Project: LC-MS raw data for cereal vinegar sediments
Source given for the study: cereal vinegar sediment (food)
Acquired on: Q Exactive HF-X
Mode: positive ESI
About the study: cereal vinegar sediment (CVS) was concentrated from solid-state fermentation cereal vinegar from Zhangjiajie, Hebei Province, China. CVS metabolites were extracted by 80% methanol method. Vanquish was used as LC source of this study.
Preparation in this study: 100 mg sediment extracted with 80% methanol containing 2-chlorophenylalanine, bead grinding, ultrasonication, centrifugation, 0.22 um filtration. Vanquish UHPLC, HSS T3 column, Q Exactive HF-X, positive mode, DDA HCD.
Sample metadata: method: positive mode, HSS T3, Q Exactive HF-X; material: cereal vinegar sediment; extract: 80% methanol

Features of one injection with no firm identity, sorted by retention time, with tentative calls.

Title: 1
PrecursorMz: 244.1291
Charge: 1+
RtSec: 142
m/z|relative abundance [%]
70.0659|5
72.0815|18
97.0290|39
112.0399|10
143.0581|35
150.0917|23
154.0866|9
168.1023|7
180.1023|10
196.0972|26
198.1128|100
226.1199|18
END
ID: Ion formula probably C10H18N3O4+.

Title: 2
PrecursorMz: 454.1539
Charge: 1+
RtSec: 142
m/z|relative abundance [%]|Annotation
84.0453|7|C4H6NO+
85.0291|10|C4H5O2+
97.0291|13|C5H5O2+
127.0394|7|C6H7O3+
130.0504|100|C5H8NO3+
156.0775|7|
172.0611|40|C7H10NO4+
226.0716|9|C10H12NO5+
238.0714|12|C11H12NO5+
256.0818|9|C11H14NO6+
268.8923|9|
274.1324|6|
292.1393|31|
436.1836|11|
END
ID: Likely formula C17H27NO13 ([M+H]+, ion C17H28NO13+).

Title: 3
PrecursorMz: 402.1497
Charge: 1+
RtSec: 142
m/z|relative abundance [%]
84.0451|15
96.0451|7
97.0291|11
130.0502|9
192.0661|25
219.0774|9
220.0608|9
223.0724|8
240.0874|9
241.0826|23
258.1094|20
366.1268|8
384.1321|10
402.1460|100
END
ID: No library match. Formula: undetermined. Fragments with one fitting formula: 130.0502 C5H8NO3+, 97.0291 C5H5O2+, 96.0451 C5H6NO+, 84.0451 C4H6NO+. Often a marker: 84.0451 (glutamate or glutamine fragment); isomers are possible.

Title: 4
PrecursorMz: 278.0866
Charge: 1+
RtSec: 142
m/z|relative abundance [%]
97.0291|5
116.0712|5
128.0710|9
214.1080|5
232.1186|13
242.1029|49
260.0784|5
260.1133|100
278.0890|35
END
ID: Ion formula probably C10H16NO8+. Some main peaks are unassigned, so the spectrum may be mixed.

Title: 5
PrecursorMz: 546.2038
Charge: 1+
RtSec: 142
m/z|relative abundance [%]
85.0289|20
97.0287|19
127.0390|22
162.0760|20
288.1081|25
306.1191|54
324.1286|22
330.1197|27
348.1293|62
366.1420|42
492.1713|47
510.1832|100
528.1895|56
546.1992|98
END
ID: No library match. Formula: undetermined. Neutral losses: C6H12O6 to 366.1420. Fragments with one fitting formula: 97.0287 C5H5O2+, 85.0289 C4H5O2+.

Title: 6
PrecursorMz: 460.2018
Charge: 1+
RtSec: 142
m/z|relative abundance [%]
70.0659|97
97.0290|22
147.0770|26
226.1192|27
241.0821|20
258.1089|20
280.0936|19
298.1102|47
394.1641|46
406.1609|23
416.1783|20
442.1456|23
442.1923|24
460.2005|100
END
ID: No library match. Tentative formulas, best first: C22H30N5O4S+ 0.16. Fragments with one fitting formula: 147.0770 C5H11N2O3+, 97.0290 C5H5O2+, 70.0659 C4H8N+. Often a marker: 70.0659 (proline immonium); isomers are possible.

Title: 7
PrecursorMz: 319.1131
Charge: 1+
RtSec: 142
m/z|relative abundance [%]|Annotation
70.0659|81|C4H8N+
97.0291|63|C5H5O2+
125.0477|85|C6H7NO2+•
127.0396|50|C6H7O3+
134.0449|53|C4H8NO4+
156.0770|55|
158.0454|86|C6H8NO4+
204.0991|100|
241.0827|85|C10H13N2O5+ loss of C2H6O3
242.0663|58|C10H12NO6+ loss of C2H7NO2
260.0766|51|
301.1034|78|C12H17N2O7+ loss of H2O
301.1466|96|
319.1146|97|precursor
END
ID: Ion formula probably C12H19N2O8+. Another ion of the same compound would help confirm this.

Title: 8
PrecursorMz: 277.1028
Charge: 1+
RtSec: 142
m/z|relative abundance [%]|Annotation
84.0452|21|C4H6NO+
84.0815|22|C5H10N+
97.0291|28|C5H5O2+
102.0556|98|C4H8NO2+
126.0919|19|C7H12NO+
130.0503|21|C5H8NO3+
144.1024|65|C7H14NO2+
148.0608|22|C5H10NO4+
156.1022|18|C8H14NO2+
205.0293|24|
223.0405|16|
242.1033|52|
259.1207|22|
260.1134|100|
END
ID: Ion formula probably C10H17N2O7+.
Ranked candidates for C10H16N2O7 [M+H]+: Glu-glu, NC(CCC(=O)O)C(=O)NC(CCC(=O)O)C(=O)O (0.13) | .gamma.-Glutamyl-L-glutamic Acid, NC(CCC(=O)NC(CCC(=O)O)C(=O)O)C(=O)O (0.07) | other (0.80)

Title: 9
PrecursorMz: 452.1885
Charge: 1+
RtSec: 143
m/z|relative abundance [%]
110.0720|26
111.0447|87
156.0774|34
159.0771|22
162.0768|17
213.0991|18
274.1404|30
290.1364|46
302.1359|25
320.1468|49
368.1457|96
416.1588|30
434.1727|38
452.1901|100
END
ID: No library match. Tentative formulas, best first: C18H26N7O7+ 0.21. Neutral losses: C6H10O5 to 290.1364. Fragments with one fitting formula: 162.0768 C6H12NO4+, 159.0771 C6H11N2O3+, 156.0774 C6H10N3O2+, 111.0447 C6H7O2+, 110.0720 C5H8N3+. Often a marker: 110.0720 (histidine immonium); isomers are possible.

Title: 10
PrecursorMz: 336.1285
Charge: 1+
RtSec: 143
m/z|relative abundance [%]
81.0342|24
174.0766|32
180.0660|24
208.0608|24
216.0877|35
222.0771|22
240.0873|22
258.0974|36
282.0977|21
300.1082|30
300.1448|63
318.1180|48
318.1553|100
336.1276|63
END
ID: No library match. Formula: undetermined. Neutral losses: 2 H2O to 300.1082, 3 H2O to 282.0977, C6H10O5 to 174.0766. Fragments with one fitting formula: 81.0342 C5H5O+.

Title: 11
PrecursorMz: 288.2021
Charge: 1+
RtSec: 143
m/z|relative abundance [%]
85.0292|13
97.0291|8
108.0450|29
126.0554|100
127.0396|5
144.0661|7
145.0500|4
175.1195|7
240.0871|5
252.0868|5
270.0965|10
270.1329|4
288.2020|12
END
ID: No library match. Formula: undetermined. Fragments with one fitting formula: 85.0292 C4H5O2+.

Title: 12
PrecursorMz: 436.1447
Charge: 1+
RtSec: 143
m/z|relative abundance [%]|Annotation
73.0293|23|C3H5O2+
97.0291|56|C5H5O2+
127.0396|21|C6H7O3+
130.0503|82|C5H8NO3+
172.0972|63|C8H14NO3+
226.0719|31|C10H12NO5+
238.0718|67|C11H12NO5+
256.0822|48|C11H14NO6+
256.1292|39|
274.0929|26|C11H16NO7+
275.1243|29|
286.0939|27|C12H16NO7+
418.1850|100|
436.1389|23|
END
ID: Ion formula C17H26NO12+; adduct and structure open.

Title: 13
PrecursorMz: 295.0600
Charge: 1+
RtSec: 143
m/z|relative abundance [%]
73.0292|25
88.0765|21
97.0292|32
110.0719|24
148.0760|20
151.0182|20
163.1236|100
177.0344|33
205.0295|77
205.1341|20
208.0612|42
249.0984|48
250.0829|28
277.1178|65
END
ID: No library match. Formula: undetermined. Fragments with one fitting formula: 110.0719 C5H8N3+, 97.0292 C5H5O2+, 88.0765 C4H10NO+, 73.0292 C3H5O2+. Often a marker: 110.0719 (histidine immonium); isomers are possible.

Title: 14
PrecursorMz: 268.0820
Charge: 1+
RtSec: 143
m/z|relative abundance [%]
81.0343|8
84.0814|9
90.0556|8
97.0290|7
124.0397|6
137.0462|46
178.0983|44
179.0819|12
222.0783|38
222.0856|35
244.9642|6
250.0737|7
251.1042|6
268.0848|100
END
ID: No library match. Formula: undetermined. Neutral losses: H2O to 250.0737, CH2O2 to 222.0783. Fragments with one fitting formula: 137.0462 C5H5N4O+, 124.0397 C6H6NO2+, 97.0290 C5H5O2+, 90.0556 C3H8NO2+, 84.0814 C5H10N+, 81.0343 C5H5O+. Often a marker: 84.0814 (lysine or pipecolate immonium); isomers are possible.

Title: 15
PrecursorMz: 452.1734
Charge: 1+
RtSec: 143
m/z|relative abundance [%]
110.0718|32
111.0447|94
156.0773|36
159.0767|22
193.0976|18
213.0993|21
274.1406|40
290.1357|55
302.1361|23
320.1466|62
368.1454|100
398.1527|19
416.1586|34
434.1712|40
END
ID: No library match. Formula: undetermined. Fragments with one fitting formula: 159.0767 C6H11N2O3+, 156.0773 C6H10N3O2+, 111.0447 C6H7O2+, 110.0718 C5H8N3+. Often a marker: 110.0718 (histidine immonium); isomers are possible.

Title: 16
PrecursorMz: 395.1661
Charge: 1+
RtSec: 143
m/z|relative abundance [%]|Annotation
72.0816|31|C4H10N+
110.0719|42|
147.0766|12|C5H11N2O3+
150.0918|16|C9H12NO+
156.0772|62|
212.0559|12|C9H10NO5+
216.1239|15|C10H18NO4+
221.1044|53|
233.1154|11|
249.0990|68|C10H17O7+
311.1241|100|C14H19N2O6+ loss of CH8O4
341.1353|18|C15H21N2O7+ loss of 3 H2O
359.1453|29|C15H23N2O8+ loss of 2 H2O
377.1628|18|
END
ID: Likely formula C15H26N2O10 ([M+H]+, ion C15H27N2O10+).
Ranked candidates for C15H26N2O10 [M+H]+: CC(C)C(NCC1(O)OCC(O)C(O)C1O)C(=O)NC(CC(=O)O)C(=O)O (0.14) | other (0.86)

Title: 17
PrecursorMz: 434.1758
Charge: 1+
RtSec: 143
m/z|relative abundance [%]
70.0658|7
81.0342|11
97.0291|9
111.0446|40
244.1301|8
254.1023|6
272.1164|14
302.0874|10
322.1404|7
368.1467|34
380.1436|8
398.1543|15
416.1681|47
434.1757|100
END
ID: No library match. Tentative formulas, best first: C17H28N3O10+ 0.44. Neutral losses: H2O to 416.1681. Fragments with one fitting formula: 111.0446 C6H7O2+, 97.0291 C5H5O2+, 81.0342 C5H5O+, 70.0658 C4H8N+. Often a marker: 70.0658 (proline immonium); isomers are possible.

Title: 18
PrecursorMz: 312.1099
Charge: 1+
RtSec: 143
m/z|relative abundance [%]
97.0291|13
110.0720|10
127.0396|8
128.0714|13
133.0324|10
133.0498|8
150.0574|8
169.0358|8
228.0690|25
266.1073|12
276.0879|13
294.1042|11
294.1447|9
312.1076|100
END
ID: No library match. Formula: undetermined. Neutral losses: C6H10O5 to 150.0574. Fragments with one fitting formula: 128.0714 C6H10NO2+, 127.0396 C6H7O3+, 110.0720 C5H8N3+, 97.0291 C5H5O2+. Often a marker: 110.0720 (histidine immonium); isomers are possible.

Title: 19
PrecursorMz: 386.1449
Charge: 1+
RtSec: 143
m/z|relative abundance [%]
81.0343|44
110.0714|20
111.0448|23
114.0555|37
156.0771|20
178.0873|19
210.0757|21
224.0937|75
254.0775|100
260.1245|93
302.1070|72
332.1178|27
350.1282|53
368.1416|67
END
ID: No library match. Formula: undetermined. Neutral losses: C6H10O5 to 224.0937. Fragments with one fitting formula: 156.0771 C6H10N3O2+, 114.0555 C5H8NO2+, 111.0448 C6H7O2+, 110.0714 C5H8N3+, 81.0343 C5H5O+. Often a marker: 110.0714 (histidine immonium); isomers are possible.

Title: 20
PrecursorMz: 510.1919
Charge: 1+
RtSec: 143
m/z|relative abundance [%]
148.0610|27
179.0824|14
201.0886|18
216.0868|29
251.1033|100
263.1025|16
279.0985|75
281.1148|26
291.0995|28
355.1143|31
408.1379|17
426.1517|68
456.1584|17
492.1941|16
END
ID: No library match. Formula: undetermined. Fragments with one fitting formula: 148.0610 C5H10NO4+.

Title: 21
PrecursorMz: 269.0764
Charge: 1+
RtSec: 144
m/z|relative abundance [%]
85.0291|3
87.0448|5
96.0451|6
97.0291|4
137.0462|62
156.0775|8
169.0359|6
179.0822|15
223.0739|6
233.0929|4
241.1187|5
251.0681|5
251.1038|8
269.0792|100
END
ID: Ion formula probably C11H13N2O6+.

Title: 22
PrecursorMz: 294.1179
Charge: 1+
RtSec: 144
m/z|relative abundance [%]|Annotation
84.0452|66|C4H6NO+
102.0557|46|C4H8NO2+
130.0503|53|C5H8NO3+
130.0867|57|C6H12NO2+
152.0710|43|C8H10NO2+
168.0660|67|C8H10NO3+
170.0816|45|C8H12NO3+
180.0661|81|C9H10NO3+
198.0767|100|C9H12NO4+ loss of C2H8O4
199.1082|84|
230.1039|69|C10H16NO5+ loss of CH2O2 + H2O
248.1140|68|C10H18NO6+ loss of CH2O2
258.0983|71|C11H16NO6+ loss of 2 H2O
276.1095|82|C11H18NO7+ loss of H2O
END
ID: Likely formula C11H19NO8 ([M+H]+, ion C11H20NO8+).

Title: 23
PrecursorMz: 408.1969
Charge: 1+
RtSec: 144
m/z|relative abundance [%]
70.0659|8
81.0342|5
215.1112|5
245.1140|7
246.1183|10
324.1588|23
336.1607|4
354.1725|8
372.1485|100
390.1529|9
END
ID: Ion formula probably C16H30N3O9+. Another ion of the same compound would help confirm this. Some main peaks are unassigned, so the spectrum may be mixed.

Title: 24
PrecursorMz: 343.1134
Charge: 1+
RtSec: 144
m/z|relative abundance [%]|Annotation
70.0659|32|C4H8N+
81.0343|46|C5H5O+
97.0290|56|C5H5O2+
98.9849|46|
109.0290|42|C6H5O2+
110.0717|32|
199.0720|62|C8H11N2O4+
212.0674|100|
307.0937|37|C14H15N2O6+ loss of 2 H2O
325.1046|64|C14H17N2O7+ loss of H2O
325.1419|57|
326.0854|29|
326.1240|40|
343.1150|95|precursor
END
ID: Ion formula C14H19N2O8+; adduct and structure open. Another ion of the same compound would help confirm this.

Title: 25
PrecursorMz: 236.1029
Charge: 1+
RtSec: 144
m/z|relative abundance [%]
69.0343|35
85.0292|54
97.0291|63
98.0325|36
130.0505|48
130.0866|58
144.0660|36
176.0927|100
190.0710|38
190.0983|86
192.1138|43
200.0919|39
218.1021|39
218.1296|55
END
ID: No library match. Formula: undetermined. Neutral losses: CO2 to 192.1138, CH2O2 to 190.0983. Fragments with one fitting formula: 144.0660 C6H10NO3+, 130.0866 C6H12NO2+, 130.0505 C5H8NO3+, 97.0291 C5H5O2+, 85.0292 C4H5O2+, 69.0343 C4H5O+.

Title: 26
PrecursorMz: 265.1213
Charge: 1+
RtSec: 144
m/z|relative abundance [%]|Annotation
72.0816|32|C4H10N+
74.0244|8|C2H4NO2+
75.0271|6|C3H7S+
130.0503|9|C5H8NO3+
166.0536|100|C5H12NO3S+ loss of C5H9NO
166.0861|6|C9H12NO2+ loss of CH9NO2S
201.1238|29|C9H17N2O3+ loss of CH4OS
265.1212|12|precursor
END
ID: [M+H]+ of C10H20N2O4S; a weak lead is CC(C)C(N)C(=O)NC(CC[S+](C)[O-])C(=O)O or something close to it.
Ranked candidates for C10H20N2O4S [M+H]+: CC(C)C(N)C(=O)NC(CC[S+](C)[O-])C(=O)O (0.32) | other (0.68)

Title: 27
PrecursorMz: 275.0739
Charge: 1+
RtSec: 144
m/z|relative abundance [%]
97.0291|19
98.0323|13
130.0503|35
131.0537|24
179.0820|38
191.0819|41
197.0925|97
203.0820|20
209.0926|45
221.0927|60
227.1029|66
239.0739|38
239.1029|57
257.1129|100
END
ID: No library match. Formula: undetermined. Fragments with one fitting formula: 130.0503 C5H8NO3+, 97.0291 C5H5O2+.

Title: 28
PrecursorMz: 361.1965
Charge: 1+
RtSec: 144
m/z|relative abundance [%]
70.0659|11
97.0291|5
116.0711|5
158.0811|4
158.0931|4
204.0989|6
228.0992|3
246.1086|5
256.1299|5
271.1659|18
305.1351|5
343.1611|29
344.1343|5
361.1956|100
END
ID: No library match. Formula: undetermined. Neutral losses: C4H8 to 305.1351. Fragments with one fitting formula: 158.0931 C6H12N3O2+, 116.0711 C5H10NO2+, 97.0291 C5H5O2+, 70.0659 C4H8N+. Often a marker: 70.0659 (proline immonium); isomers are possible.

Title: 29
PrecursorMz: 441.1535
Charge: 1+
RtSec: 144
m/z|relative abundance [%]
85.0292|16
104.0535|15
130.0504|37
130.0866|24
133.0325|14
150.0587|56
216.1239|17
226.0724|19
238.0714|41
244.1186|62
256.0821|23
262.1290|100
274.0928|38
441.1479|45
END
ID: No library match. Tentative formulas, best first: C16H29N2O10S+ 0.15. Fragments with one fitting formula: 130.0866 C6H12NO2+, 130.0504 C5H8NO3+, 85.0292 C4H5O2+.
